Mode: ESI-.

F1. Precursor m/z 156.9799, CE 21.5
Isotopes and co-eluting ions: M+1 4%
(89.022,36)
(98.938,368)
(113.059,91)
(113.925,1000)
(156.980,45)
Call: Reads as inorganic or metal-containing ion. Retention time: 1468 s.

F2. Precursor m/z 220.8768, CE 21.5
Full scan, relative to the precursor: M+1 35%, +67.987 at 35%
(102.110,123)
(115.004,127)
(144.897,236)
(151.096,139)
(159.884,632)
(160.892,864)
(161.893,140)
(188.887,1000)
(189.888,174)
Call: Reads as inorganic or metal-containing ion. Retention time: 1468 s.

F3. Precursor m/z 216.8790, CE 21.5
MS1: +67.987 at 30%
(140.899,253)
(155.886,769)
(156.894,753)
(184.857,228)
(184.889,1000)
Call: Reads as inorganic or metal-containing ion. Retention time: 1470 s.

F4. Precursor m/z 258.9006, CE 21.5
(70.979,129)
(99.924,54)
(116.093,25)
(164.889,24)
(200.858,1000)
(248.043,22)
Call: Reads as inorganic or metal-containing ion. A better scan would help confirm this. Retention time: 1469 s.

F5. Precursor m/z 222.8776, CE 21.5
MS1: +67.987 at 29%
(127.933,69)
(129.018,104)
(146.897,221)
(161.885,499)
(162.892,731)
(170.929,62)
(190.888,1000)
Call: Reads as inorganic or metal-containing ion. Retention time: 1468 s.

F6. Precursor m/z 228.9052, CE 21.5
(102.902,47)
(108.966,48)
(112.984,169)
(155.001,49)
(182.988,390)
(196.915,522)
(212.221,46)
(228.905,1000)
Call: Reads as inorganic or metal-containing ion. Retention time: 1468 s.

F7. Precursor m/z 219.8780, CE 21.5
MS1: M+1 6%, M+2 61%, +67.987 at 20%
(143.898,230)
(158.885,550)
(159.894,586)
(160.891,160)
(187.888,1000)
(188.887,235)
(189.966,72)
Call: Reads as inorganic or metal-containing ion. Retention time: 1469 s.

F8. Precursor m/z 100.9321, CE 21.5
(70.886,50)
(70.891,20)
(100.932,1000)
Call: Reads as inorganic or metal-containing ion. A better scan would help confirm this. Retention time: 1470 s.

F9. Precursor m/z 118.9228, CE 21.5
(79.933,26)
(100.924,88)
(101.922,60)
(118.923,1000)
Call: Reads as inorganic or metal-containing ion. A better scan would help confirm this. The spectrum may be mixed. Retention time: 1469 s.

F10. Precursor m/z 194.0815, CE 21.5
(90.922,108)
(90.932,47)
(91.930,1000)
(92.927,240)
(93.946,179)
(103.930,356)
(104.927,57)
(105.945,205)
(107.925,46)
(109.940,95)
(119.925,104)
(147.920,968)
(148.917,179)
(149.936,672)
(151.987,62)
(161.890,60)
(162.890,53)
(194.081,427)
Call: Reads as inorganic or metal-containing ion. The spectrum may be mixed. Retention time: 1470 s.

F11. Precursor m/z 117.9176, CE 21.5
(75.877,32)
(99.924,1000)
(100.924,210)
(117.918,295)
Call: Reads as inorganic or metal-containing ion. A better scan would help confirm this. The spectrum may be mixed. Retention time: 1467 s.

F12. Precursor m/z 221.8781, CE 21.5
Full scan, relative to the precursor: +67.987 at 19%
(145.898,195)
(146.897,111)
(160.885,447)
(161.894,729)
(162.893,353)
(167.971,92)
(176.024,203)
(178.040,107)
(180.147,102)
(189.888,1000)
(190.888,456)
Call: Reads as inorganic or metal-containing ion. Retention time: 1470 s.

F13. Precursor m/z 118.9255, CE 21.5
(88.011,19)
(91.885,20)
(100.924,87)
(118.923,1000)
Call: Reads as inorganic or metal-containing ion. A better scan would help confirm this. The spectrum may be mixed. Retention time: 1470 s.

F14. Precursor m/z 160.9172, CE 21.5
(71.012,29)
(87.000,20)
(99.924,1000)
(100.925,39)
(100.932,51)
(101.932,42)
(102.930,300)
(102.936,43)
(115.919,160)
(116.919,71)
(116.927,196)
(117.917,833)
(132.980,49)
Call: Reads as inorganic or metal-containing ion. The spectrum may be mixed. Retention time: 1469 s.

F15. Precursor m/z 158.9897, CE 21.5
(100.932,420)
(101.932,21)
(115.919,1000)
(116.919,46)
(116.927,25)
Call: Reads as inorganic or metal-containing ion. The spectrum may be mixed. Retention time: 1467 s.

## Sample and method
Organism or sample type: Solanum lycopersicum
Instrument: Thermo Q Exactive Plus Orbitrap
Sample: method: C30 reversed phase, negative mode; strain: Moneymaker; treatment: control (no waterlogging); extract: isopropanol/chloroform/methanol lipid extraction; material: roots; chromatography: Reversed phase; Thermo Accucore C30 (150 x 2.1mm,2.6um)
Dataset: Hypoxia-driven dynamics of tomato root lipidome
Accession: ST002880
